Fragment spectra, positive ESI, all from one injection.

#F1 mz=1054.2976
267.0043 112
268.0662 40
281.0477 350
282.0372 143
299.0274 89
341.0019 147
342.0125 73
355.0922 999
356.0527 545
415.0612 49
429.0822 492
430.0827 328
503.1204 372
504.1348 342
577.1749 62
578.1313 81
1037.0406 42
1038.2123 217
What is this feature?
Reads as siloxane background ion. This scan alone may not settle the call. RT 25.1 min.

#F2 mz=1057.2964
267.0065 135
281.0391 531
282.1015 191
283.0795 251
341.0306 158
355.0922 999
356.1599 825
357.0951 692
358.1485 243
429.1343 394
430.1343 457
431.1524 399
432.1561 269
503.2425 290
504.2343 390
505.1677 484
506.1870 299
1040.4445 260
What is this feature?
Reads as siloxane background ion. This scan alone may not settle the call. RT 25.1 min.

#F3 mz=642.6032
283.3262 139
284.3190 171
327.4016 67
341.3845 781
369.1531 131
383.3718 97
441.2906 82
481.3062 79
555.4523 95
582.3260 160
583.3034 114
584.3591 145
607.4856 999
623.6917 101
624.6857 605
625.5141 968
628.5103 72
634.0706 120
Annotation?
Tentative composition C39H80NO5+. RT 25.2 min.

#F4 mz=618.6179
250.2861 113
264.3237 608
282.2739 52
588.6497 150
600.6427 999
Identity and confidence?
Reads as inorganic or metal-containing ion. This scan alone may not settle the call. RT 25.0 min.

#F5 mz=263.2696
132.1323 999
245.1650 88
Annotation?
Tentative composition C14H35N2O2+. This scan alone may not settle the call. Some main peaks are unassigned, so the spectrum may be mixed. RT 25.1 min.

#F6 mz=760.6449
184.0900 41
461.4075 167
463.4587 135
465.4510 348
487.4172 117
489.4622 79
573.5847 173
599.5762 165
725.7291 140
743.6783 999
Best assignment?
Tentative composition C47H86NO6+. This scan alone may not settle the call. Some main peaks are unassigned, so the spectrum may be mixed. RT 25.1 min.

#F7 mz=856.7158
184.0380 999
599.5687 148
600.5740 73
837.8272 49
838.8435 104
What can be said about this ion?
C50H99NO7P+; most likely C50H98NO7P as [M+H]+. No structure assigned. This scan alone may not settle the call. RT 25.1 min.
Annotated peaks: 184.0380 C4H11NO5P+

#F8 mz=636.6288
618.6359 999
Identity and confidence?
Tentative composition C41H82NO3+. Some main peaks are unassigned, so the spectrum may be mixed. RT 25.0 min.

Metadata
Species: Homo sapiens
MS platform: LTQ Velos ETD
Run details: clinical group: undiagnosed disease network participant (proband or relative); method: LC-MS/MS lipidomics positive mode; material: blood plasma
Dataset: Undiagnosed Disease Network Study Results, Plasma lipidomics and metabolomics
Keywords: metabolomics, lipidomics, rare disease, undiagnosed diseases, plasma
